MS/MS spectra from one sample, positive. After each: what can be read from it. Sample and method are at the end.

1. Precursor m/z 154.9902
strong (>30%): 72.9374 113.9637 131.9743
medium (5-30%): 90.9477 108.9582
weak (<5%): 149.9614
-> Reads as inorganic or metal-containing ion. Estimated probability 0.80. RT 0.2 min.

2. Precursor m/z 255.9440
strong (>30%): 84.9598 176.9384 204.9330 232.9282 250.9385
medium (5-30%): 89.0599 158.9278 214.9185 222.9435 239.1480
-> Reads as inorganic or metal-containing ion. Estimated probability 0.80. RT 0.2 min.

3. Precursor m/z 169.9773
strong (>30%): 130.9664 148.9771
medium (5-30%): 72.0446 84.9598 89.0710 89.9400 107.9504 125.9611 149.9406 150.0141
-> Reads as inorganic or metal-containing ion. Estimated probability 0.80. RT 0.2 min.

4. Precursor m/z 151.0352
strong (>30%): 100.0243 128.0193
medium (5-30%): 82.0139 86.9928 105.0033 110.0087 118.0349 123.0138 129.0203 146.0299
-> Likely magnesium adduct ion: MgC5H7N2O2+. Estimated probability 0.79. RT 0.2 min.

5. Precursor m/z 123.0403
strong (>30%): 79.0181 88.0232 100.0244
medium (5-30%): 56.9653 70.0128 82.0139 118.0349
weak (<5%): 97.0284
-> Likely magnesium adduct ion: MgC4H7N2O+. A better scan would help confirm this. Estimated probability 0.85. RT 0.2 min.

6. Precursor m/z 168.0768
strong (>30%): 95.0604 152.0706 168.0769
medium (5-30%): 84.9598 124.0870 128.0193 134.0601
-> Likely Spinacine, O=C(O)C1Cc2[nH]cnc2CN1 (C7H9N3O2, [M+H]+). Likely class: Carboxylic acids and derivatives. Estimated probability 0.86. RT 0.2 min.
Ranked candidates for C7H9N3O2 [M+H]+: Spinacine, O=C(O)C1Cc2[nH]cnc2CN1 0.86 | not listed 0.14
Peaks: 168.0769: C7H10N3O2+ (precursor) | 124.0870: C6H10N3+ loss of CO2 | 95.0604: C5H7N2+ loss of C2H3NO2

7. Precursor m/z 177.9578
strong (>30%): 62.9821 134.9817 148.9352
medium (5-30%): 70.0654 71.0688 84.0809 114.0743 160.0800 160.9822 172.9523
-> Reads as inorganic or metal-containing ion. A better scan would help confirm this. Estimated probability 0.78. RT 0.2 min.

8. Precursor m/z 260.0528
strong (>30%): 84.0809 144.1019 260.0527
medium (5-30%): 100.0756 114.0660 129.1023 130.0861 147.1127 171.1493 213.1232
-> Ion formula probably C8H15KNO6+. This ion alone may not settle the call. Estimated probability 0.60. RT 0.3 min.
Peaks: 260.0527: C8H15KNO6+ (precursor) | 130.0861: C6H12NO2+ loss of C2H3KO4 | 100.0756: C5H10NO+ loss of C3H5KO5 | 84.0809: C5H10N+ loss of C3H5KO6
